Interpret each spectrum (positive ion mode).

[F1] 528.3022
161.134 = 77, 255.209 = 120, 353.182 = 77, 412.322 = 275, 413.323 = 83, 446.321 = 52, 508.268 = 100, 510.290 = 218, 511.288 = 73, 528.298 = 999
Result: C27H46NO7S+; most likely C27H45NO7S as [M+H]+. No structure assigned. This scan alone may not settle the call. Retention 3.5 min.
Annotated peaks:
m/z 161.134 C9H21S+
m/z 255.209 C19H27+
m/z 412.322 C24H46NO2S+
m/z 510.290 C27H44NO6S+ (H2O lost)
m/z 528.298 C27H46NO7S+ (precursor)

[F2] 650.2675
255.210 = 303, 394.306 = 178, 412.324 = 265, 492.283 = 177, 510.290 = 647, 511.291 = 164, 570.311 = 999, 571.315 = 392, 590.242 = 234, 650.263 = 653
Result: Neutral losses: C2H4O2 to 590.242, SO3 to 570.311. Retention 3.5 min.

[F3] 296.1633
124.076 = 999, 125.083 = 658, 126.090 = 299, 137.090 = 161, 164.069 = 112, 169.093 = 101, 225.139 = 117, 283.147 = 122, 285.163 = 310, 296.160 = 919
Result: Low-mass fragments fit 124.076 C7H10NO+. Retention 3.6 min.

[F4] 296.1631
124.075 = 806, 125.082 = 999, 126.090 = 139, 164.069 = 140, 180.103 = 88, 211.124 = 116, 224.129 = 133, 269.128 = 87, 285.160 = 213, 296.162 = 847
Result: C19H22NO2+; most likely C19H21NO2 as [M+H]+. No structure assigned. This scan alone may not settle the call. Retention 3.6 min.
Annotated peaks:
m/z 124.075 C7H10NO+
m/z 126.090 C7H12NO+
m/z 164.069 C9H10NO2+
m/z 180.103 C10H14NO2+
m/z 296.162 C19H22NO2+ (precursor)

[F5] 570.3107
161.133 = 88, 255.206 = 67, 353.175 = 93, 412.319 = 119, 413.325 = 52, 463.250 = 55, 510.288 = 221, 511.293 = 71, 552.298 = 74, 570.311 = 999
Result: C29H48NO8S+; most likely C29H47NO8S as [M+H]+. No structure assigned. Class: Steroids and steroid derivatives. Retention 3.6 min.
Annotated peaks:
m/z 161.133 C12H17+
m/z 353.175 C19H29O4S+
m/z 412.319 C27H42NO2+
m/z 463.250 C26H39O5S+
m/z 510.288 C27H44NO6S+ (C2H4O2 lost)
m/z 552.298 C29H46NO7S+ (H2O lost)
m/z 570.311 C29H48NO8S+ (precursor)

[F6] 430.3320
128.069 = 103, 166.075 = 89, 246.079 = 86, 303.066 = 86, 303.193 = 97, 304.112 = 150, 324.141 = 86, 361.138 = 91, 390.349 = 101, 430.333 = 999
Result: Ion formula probably C27H44NO3+. Retention 3.6 min.

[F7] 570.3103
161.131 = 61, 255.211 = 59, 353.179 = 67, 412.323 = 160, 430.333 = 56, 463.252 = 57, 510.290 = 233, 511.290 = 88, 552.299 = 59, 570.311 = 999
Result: C29H48NO8S+; most likely C29H47NO8S as [M+H]+. No structure assigned. Class: Steroids and steroid derivatives. Retention 3.6 min.
Annotated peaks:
m/z 161.131 C12H17+
m/z 255.211 C19H27+
m/z 353.179 C19H29O4S+
m/z 463.252 C26H39O5S+
m/z 510.290 C27H44NO6S+ (C2H4O2 lost)
m/z 552.299 C29H46NO7S+ (H2O lost)
m/z 570.311 C29H48NO8S+ (precursor)

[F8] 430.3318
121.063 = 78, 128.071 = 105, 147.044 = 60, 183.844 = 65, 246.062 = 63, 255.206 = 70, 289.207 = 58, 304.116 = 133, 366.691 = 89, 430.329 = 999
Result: Ion formula probably C27H44NO3+. Retention 3.7 min.

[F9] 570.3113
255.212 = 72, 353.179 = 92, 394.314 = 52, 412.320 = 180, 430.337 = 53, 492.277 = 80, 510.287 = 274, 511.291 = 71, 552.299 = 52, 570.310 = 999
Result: C29H48NO8S+; most likely C29H47NO8S as [M+H]+. No structure assigned. Class: Steroids and steroid derivatives. Retention 3.7 min.
Annotated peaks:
m/z 353.179 C19H29O4S+
m/z 492.277 C27H42NO5S+ (C2H6O3 lost)
m/z 510.287 C27H44NO6S+ (C2H4O2 lost)
m/z 552.299 C29H46NO7S+ (H2O lost)
m/z 570.310 C29H48NO8S+ (precursor)

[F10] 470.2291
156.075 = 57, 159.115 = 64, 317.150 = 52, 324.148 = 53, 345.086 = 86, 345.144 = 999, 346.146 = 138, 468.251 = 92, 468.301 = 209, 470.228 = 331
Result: Tentative formulas, best first: C25H32N3O6+, score 0.13. Retention 3.7 min.

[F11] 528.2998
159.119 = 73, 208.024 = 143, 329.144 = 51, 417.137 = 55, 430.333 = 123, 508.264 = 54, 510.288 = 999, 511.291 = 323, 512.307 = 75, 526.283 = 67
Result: Ion formula probably C27H46NO7S+. Retention 3.8 min.
Annotated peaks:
m/z 159.119 C9H19S+
m/z 208.024 C9H6NO5+
m/z 430.333 C27H44NO3+ (H2O4S lost)
m/z 510.288 C27H44NO6S+ (H2O lost)

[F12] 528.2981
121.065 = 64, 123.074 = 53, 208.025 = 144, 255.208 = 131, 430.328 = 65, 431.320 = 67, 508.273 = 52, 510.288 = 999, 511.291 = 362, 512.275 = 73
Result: Ion formula probably C27H46NO7S+. This scan alone may not settle the call. Retention 3.8 min.
Annotated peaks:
m/z 121.065 C8H9O+
m/z 208.025 C9H6NO5+
m/z 430.328 C27H44NO3+ (H2O4S lost)
m/z 510.288 C27H44NO6S+ (H2O lost)

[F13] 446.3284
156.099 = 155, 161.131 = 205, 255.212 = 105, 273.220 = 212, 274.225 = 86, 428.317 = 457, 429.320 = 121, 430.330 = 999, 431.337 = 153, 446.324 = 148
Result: Ion formula probably C27H44NO4+. This scan alone may not settle the call. Retention 3.8 min.

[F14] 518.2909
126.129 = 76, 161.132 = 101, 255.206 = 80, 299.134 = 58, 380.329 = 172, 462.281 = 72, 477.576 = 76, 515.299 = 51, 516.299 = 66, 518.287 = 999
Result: Ion formula probably C27H45NNaO5S+. Another ion of the same compound would help confirm this. Retention 3.8 min.

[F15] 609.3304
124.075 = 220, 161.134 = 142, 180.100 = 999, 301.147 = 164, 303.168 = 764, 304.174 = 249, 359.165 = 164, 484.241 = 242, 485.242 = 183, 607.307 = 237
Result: C33H45N4O7+; most likely C33H44N4O7 as [M+H]+. No structure assigned. Class: Tetrapyrroles and derivatives. This scan alone may not settle the call. Retention 3.8 min.
Candidates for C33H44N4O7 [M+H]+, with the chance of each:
CCC1=C(C)C(Cc2[nH]c(Cc3[nH]c(CC4NC(=O)C(C)=C4CCO)c(C)c3CCC(=O)O)c(CCC(=O)O)c2C)NC1=O: 0.25
CC=C1C(=O)NC(Cc2[nH]c(Cc3[nH]c(=CC4NC(=O)C(C)C4CC)c(=CO)c3CCC(=O)O)c(CCC(=O)O)c2C)C1C: 0.03
CCC1C(=O)NC(Cc2[nH]c(Cc3[nH]c(C=C4NC(=O)C(C)C4CC)c(C)c3CCC(=O)O)c(CCC(=O)O)c2C)C1=CO: 0.03
something else: 0.69
Annotated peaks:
m/z 124.075 C7H10NO+
m/z 303.168 C17H23N2O3+
m/z 359.165 C24H23O3+
m/z 484.241 C26H34N3O6+
m/z 485.242 C30H33N2O4+

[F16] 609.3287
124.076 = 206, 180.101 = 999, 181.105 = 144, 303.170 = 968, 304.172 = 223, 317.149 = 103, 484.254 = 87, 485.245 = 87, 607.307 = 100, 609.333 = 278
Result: C33H45N4O7+; most likely C33H44N4O7 as [M+H]+. No structure assigned. Class: Tetrapyrroles and derivatives. Retention 3.8 min.
Candidates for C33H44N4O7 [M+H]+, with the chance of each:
CCC1=C(C)C(Cc2[nH]c(Cc3[nH]c(CC4NC(=O)C(C)=C4CCO)c(C)c3CCC(=O)O)c(CCC(=O)O)c2C)NC1=O: 0.30
CC=C1C(=O)NC(Cc2[nH]c(Cc3[nH]c(=CC4NC(=O)C(C)C4CC)c(=CO)c3CCC(=O)O)c(CCC(=O)O)c2C)C1C: 0.04
CCC1C(=O)NC(Cc2[nH]c(Cc3[nH]c(C=C4NC(=O)C(C)C4CC)c(C)c3CCC(=O)O)c(CCC(=O)O)c2C)C1=CO: 0.04
something else: 0.62
Annotated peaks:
m/z 124.076 C7H10NO+
m/z 180.101 C10H14NO2+
m/z 303.170 C17H23N2O3+
m/z 317.149 C17H21N2O4+
m/z 485.245 C30H33N2O4+
m/z 609.333 C33H45N4O7+ (precursor)

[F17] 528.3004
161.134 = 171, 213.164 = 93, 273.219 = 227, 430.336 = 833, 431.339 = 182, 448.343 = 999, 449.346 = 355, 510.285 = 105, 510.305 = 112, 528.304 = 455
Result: Ion formula probably C27H46NO7S+. Retention 3.8 min.

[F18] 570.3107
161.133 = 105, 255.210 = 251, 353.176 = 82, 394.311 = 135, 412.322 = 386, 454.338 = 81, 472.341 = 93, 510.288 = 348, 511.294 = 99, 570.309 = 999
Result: C29H48NO8S+; most likely C29H47NO8S as [M+H]+. No structure assigned. Class: Steroids and steroid derivatives. Retention 3.8 min.
Annotated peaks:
m/z 161.133 C12H17+
m/z 255.210 C19H27+
m/z 353.176 C19H29O4S+
m/z 472.341 C29H46NO4+ (H2O4S lost)
m/z 510.288 C27H44NO6S+ (C2H4O2 lost)
m/z 570.309 C29H48NO8S+ (precursor)

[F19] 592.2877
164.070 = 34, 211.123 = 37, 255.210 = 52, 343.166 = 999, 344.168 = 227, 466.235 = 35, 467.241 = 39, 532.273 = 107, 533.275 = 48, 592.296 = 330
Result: Ion formula probably C29H47NNaO8S+. Another ion of the same compound would help confirm this. Retention 3.9 min.
Annotated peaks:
m/z 255.210 C19H27+
m/z 592.296 C29H47NNaO8S+ (precursor)

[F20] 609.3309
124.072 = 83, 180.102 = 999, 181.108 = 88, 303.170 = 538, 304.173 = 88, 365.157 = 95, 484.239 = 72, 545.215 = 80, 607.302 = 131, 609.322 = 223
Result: Ion formula probably C33H45N4O7+. This scan alone may not settle the call. Retention 3.9 min.
Annotated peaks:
m/z 180.102 C10H14NO2+
m/z 303.170 C17H23N2O3+
m/z 484.239 C26H34N3O6+
m/z 609.322 C33H45N4O7+ (precursor)

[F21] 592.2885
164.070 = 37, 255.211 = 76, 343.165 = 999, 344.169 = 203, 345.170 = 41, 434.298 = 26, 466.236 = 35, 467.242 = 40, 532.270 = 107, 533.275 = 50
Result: Ion formula probably C29H47NNaO8S+. Another ion of the same compound would help confirm this. Retention 3.9 min.
Annotated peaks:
m/z 532.270 C27H43NNaO6S+ (C2H4O2 lost)

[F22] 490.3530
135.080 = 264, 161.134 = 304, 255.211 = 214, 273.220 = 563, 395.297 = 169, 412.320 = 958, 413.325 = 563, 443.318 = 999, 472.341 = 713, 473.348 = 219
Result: C29H48NO5+; most likely C29H47NO5 as [M+H]+. No structure assigned. Class: Steroids and steroid derivatives. Retention 3.9 min.
Annotated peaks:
m/z 135.080 C9H11O+
m/z 255.211 C19H27+
m/z 273.220 C19H29O+
m/z 412.320 C27H42NO2+ (C2H6O3 lost)
m/z 413.325 C24H45O5+ (C5H3N lost)
m/z 472.341 C29H46NO4+ (H2O lost)

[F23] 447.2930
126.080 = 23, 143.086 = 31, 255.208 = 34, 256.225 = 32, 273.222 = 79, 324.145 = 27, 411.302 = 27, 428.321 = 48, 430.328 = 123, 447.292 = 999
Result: Ion formula probably C21H44NaO8+. Another ion of the same compound would help confirm this. Retention 3.9 min.

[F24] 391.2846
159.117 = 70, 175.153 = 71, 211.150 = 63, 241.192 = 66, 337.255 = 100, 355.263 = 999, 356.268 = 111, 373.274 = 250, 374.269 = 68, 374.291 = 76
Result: Tentatively 3a,7k-chenodeoxy-cholic-acid, CC(CCC(=O)O)C1CCC2C3C(=O)CC4CC(O)CCC4(C)C3CCC12C or a related isomer (C24H38O4, [M+H]+). Class: Steroids and steroid derivatives. Retention 3.9 min.
Candidates, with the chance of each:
3a,7k-chenodeoxy-cholic-acid, CC(CCC(=O)O)C1CCC2C3C(=O)CC4CC(O)CCC4(C)C3CCC12C as [M+H]+: 0.29
3beta-Hydroxy-11-oxo-5beta-cholan-24-oic Acid, CC(CCC(=O)O)C1CCC2C3CCC4CC(O)CCC4(C)C3C(=O)CC12C as [M+H]+: 0.09
CC(CCC(=O)O)C1CCC2C3CC(=O)C4CC(O)CCC4(C)C3CCC12C as [M+H]+: 0.08
6a,12a-Dihydroxylithocholic acid, CC(CCC(=O)O)C1CCC2C3CC(O)C4CC(O)CCC4(C)C3CC(O)C12C as [M+H-H2O]+: 0.05
CC(CCC(=O)O)C1CCC2C3CCC4CCCCC4(C)C3C(=O)C(O)C12C as [M+H]+: 0.03
something else: 0.46
Annotated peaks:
m/z 159.117 C12H15+
m/z 241.192 C18H25+
m/z 355.263 C24H35O2+ (2 H2O lost)
m/z 373.274 C24H37O3+ (H2O lost)

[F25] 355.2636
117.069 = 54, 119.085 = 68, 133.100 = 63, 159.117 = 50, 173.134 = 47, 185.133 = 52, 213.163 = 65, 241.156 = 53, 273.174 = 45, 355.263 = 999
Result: The ion is C24H35O2+. May be an in-source fragment. Retention 4.0 min.

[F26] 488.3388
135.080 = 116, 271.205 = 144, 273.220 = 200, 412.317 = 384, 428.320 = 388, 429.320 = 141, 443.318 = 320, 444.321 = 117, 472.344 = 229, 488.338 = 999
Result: Ion formula probably C29H46NO5+. Retention 4.0 min.

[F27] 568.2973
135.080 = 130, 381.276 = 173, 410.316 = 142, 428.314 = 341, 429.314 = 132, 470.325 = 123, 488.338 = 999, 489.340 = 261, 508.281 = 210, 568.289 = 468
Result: Neutral losses: SO3 to 488.338. Tentative formulas, best first: C29H48NO6P2+, score 0.20. Retention 4.0 min.

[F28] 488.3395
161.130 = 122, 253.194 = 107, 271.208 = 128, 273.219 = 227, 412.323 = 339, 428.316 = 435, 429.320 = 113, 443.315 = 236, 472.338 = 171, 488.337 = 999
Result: Tentatively CC(=O)OC1CCC2(C)C(CCC3C2CCC2(C)C3CC3OC4(OCC(C)CC4=NO)C(C)C32)C1 or a related isomer (C29H45NO5, [M+H]+). Class: Steroids and steroid derivatives. Retention 4.0 min.
Candidates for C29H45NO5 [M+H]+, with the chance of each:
CC(=O)OC1CCC2(C)C(CCC3C2CCC2(C)C3CC3OC4(OCC(C)CC4=NO)C(C)C32)C1: 0.35
CC(=O)OC1CCC2(C)C(CCC3C2CCC2(C)C3CC3OC4(CC(C)CO4)C(=NO)C(C)C32)C1: 0.12
something else: 0.53
Annotated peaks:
m/z 253.194 C19H25+
m/z 273.219 C19H29O+
m/z 428.316 C27H42NO3+ (C2H4O2 lost)
m/z 443.315 C28H43O4+ (CH3NO lost)
m/z 488.337 C29H46NO5+ (precursor)

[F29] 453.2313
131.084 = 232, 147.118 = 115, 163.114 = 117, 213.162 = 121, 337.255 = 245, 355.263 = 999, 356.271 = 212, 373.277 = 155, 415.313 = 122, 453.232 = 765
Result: Ion formula probably C24H37O6S+. Class: Steroids and steroid derivatives. Retention 4.0 min.
Annotated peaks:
m/z 131.084 C10H11+
m/z 147.118 C8H19S+
m/z 163.114 C8H19OS+
m/z 213.162 C16H21+
m/z 337.255 C21H37OS+
m/z 355.263 C24H35O2+ (H2O4S lost)
m/z 453.232 C24H37O6S+ (precursor)

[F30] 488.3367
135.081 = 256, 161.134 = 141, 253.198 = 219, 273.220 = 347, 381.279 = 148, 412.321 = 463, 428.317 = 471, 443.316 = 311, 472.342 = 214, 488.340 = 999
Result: Tentatively CC(=O)OC1CCC2(C)C(CCC3C2CCC2(C)C3CC3OC4(OCC(C)CC4=NO)C(C)C32)C1 or a related isomer (C29H45NO5, [M+H]+). Class: Steroids and steroid derivatives. Retention 4.0 min.
Candidates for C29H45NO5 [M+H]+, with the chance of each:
CC(=O)OC1CCC2(C)C(CCC3C2CCC2(C)C3CC3OC4(OCC(C)CC4=NO)C(C)C32)C1: 0.35
CC(=O)OC1CCC2(C)C(CCC3C2CCC2(C)C3CC3OC4(CC(C)CO4)C(=NO)C(C)C32)C1: 0.12
something else: 0.53
Annotated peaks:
m/z 135.081 C9H11O+
m/z 273.220 C19H29O+
m/z 381.279 C26H37O2+
m/z 412.321 C27H42NO2+ (C2H4O3 lost)
m/z 428.317 C27H42NO3+ (C2H4O2 lost)
m/z 443.316 C28H43O4+ (CH3NO lost)
m/z 488.340 C29H46NO5+ (precursor)

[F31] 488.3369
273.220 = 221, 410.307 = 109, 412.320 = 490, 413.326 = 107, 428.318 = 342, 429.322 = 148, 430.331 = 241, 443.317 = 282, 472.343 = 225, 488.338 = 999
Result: Tentatively CC(=O)OC1CCC2(C)C(CCC3C2CCC2(C)C3CC3OC4(OCC(C)CC4=NO)C(C)C32)C1 or a related isomer (C29H45NO5, [M+H]+). Class: Steroids and steroid derivatives. Retention 4.0 min.
Candidates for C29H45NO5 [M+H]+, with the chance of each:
CC(=O)OC1CCC2(C)C(CCC3C2CCC2(C)C3CC3OC4(OCC(C)CC4=NO)C(C)C32)C1: 0.35
CC(=O)OC1CCC2(C)C(CCC3C2CCC2(C)C3CC3OC4(CC(C)CO4)C(=NO)C(C)C32)C1: 0.12
something else: 0.53
Annotated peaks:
m/z 273.220 C19H29O+
m/z 410.307 C27H40NO2+ (C2H6O3 lost)
m/z 412.320 C27H42NO2+ (C2H4O3 lost)
m/z 430.331 C27H44NO3+ (C2H2O2 lost)
m/z 443.317 C28H43O4+ (CH3NO lost)
m/z 488.338 C29H46NO5+ (precursor)

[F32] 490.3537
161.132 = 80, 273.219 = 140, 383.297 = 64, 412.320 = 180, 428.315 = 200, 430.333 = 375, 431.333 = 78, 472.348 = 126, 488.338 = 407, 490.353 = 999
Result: C29H48NO5+; most likely C29H47NO5 as [M+H]+. No structure assigned. Class: Steroids and steroid derivatives. Retention 4.0 min.
Candidates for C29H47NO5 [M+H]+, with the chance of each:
CC(=O)OC1CC(CO)CNC12OC1CC3C4CCC5CC(O)CCC5(C)C4CCC3(C)C1C2C (in silico): 0.10
CC(=O)OC1CCC2(C)C(CCC3C2CCC2(C)C3CC3OC4(NCC(CO)CC4O)C(C)C32)C1 (in silico): 0.03
something else: 0.87
Annotated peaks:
m/z 161.132 C12H17+
m/z 273.219 C19H29O+
m/z 412.320 C27H42NO2+ (C2H6O3 lost)
m/z 428.315 C27H42NO3+ (C2H6O2 lost)
m/z 430.333 C27H44NO3+ (C2H4O2 lost)
m/z 490.353 C29H48NO5+ (precursor)

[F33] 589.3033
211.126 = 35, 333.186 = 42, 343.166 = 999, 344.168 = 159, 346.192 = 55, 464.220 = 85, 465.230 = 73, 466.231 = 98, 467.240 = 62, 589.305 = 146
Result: [M+H]+ of C33H40N4O6; best candidate, uncertain: C=CC1=C(C)C(CC2=NC(=Cc3[nH]c(CC4NC(=O)C(C)=C4CC)c(C)c3CCC(=O)O)C(CCC(=O)O)=C2C)NC1=O. Class: Tetrapyrroles and derivatives. Retention 4.0 min.
Candidates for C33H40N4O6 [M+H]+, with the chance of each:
C=CC1=C(C)C(CC2=NC(=Cc3[nH]c(CC4NC(=O)C(C)=C4CC)c(C)c3CCC(=O)O)C(CCC(=O)O)=C2C)NC1=O: 0.57
something else: 0.43
Annotated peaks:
m/z 333.186 C23H25O2+
m/z 346.192 C22H24N3O+
m/z 466.231 C26H32N3O5+

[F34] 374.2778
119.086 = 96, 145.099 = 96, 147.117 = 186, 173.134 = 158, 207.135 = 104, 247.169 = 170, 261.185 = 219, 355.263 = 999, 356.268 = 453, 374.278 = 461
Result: Low-mass fragments fit 147.117 C11H15+. Tentative formulas, best first: C22H36N3O2+, score 0.27. Retention 4.0 min.

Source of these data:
Organism: Homo sapiens
Acquired on: impact
Study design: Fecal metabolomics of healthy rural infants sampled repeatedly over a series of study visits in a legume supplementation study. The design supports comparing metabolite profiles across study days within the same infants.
Run details: material: feces; time: day 18; extract: ethanol-water (9:1); method: C18 reverse phase, ESI positive, Maxis Impact HD; clinical group: healthy
Data set: Malawi Legume Study
